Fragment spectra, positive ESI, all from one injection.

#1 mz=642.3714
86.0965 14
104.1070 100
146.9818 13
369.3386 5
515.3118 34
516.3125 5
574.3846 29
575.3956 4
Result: Small ions: 104.1070 C5H14NO+, 86.0965 C5H12N+. RT 455 s.

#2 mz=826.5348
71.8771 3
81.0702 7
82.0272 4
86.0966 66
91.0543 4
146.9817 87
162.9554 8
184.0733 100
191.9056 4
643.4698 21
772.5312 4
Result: Ion formula probably C46H78NNaO8P+. Likely class: Glycerophospholipids. This scan alone may not settle the call. (p = 0.82). RT 454 s.
Annotated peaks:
- 81.0702 = C6H9+
- 86.0966 = C5H12N+
- 146.9817 = C2H5NaO4P+

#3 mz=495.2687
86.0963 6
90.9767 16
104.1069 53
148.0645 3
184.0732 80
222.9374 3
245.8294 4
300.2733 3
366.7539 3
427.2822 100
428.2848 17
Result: Small ions: 104.1069 C5H14NO+, 86.0963 C5H12N+. RT 453 s.

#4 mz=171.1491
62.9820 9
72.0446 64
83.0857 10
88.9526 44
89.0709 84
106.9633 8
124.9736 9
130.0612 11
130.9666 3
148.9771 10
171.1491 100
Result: [M+H]+ of C9H18N2O, probably 3-Cyclohexyl-1,1-dimethylurea, CN(C)C(=O)NC1CCCCC1. (p = 0.74). RT 451 s.
Annotated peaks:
- 72.0446 = C3H6NO+
- 83.0857 = C6H11+ (piece *C1CCCCC1)
- 89.0709 = C3H9N2O+
- 171.1491 = C9H19N2O+ precursor
Possible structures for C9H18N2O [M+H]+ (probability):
- 3-Cyclohexyl-1,1-dimethylurea, CN(C)C(=O)NC1CCCCC1, p=74%
- other, p=26%

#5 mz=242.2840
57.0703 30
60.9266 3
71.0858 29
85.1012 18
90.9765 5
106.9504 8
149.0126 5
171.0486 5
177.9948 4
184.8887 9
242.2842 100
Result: Composition C16H36N+; not identified further. Likely class: Organonitrogen compounds. This scan alone may not settle the call. (p = 0.97). RT 454 s.
Annotated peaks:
- 57.0703 = C4H9+
- 71.0858 = C5H11+
- 85.1012 = C6H13+
- 242.2842 = C16H36N+ precursor

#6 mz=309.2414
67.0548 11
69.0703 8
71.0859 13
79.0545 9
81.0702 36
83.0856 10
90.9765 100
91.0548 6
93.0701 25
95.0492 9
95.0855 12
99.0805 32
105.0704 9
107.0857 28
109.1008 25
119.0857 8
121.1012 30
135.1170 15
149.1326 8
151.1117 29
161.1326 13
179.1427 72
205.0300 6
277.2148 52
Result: Composition C19H33O3+; not identified further. (p = 0.99). RT 452 s.
Annotated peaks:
- 67.0548 = C5H7+
- 69.0703 = C5H9+
- 71.0859 = C5H11+
- 79.0545 = C6H7+
- 81.0702 = C6H9+
- 83.0856 = C6H11+
- 91.0548 = C7H7+
- 93.0701 = C7H9+
- 95.0492 = C6H7O+
- 95.0855 = C7H11+
- 99.0805 = C6H11O+
- 105.0704 = C8H9+
- 107.0857 = C8H11+
- 109.1008 = C8H13+
- 119.0857 = C9H11+
- 121.1012 = C9H13+
- 135.1170 = C10H15+
- 149.1326 = C11H17+
- 151.1117 = C10H15O+
- 161.1326 = C12H17+
- 179.1427 = C12H19O+

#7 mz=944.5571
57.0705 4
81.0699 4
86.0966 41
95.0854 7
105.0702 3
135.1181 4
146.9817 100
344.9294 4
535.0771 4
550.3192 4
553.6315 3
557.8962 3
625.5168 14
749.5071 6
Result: Small ions: 95.0854 C7H11+, 86.0966 C5H12N+. RT 453 s.

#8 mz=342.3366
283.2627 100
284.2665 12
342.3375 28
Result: [M]+ of C21H44NO2; a weak lead is hexadecanoylcholine, CCCCCCCCCCCCCCCC(=O)OCC[N+](C)(C)C or something close to it. Likely class: Organonitrogen compounds. (p = 0.67). RT 455 s.
Annotated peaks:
- 283.2627 = C18H35O2+
- 342.3375 = C21H44NO2+ precursor
Possible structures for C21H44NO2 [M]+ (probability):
- hexadecanoylcholine, CCCCCCCCCCCCCCCC(=O)OCC[N+](C)(C)C, p=67%
- other, p=33%
